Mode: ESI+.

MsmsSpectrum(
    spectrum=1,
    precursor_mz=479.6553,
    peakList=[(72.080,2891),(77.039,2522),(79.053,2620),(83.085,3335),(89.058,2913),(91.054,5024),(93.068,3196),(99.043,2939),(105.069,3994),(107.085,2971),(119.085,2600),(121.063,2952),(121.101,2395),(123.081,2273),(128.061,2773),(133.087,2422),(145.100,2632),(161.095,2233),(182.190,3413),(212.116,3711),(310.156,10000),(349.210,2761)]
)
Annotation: Low-mass fragments fit 123.081 C8H11O+, 121.101 C9H13+, 107.085 C8H11+. Retention 4.6 min.

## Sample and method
Organism listed for the study: Water
Preparation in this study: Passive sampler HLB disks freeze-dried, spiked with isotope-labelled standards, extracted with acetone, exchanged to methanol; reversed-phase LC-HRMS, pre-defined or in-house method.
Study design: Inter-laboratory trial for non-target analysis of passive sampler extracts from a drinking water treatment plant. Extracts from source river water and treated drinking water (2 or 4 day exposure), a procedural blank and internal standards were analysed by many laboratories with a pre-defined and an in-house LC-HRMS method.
Material: river water passive sampler extract
Method: in-house method, reversed-phase LC-HRMS
Tags: Network
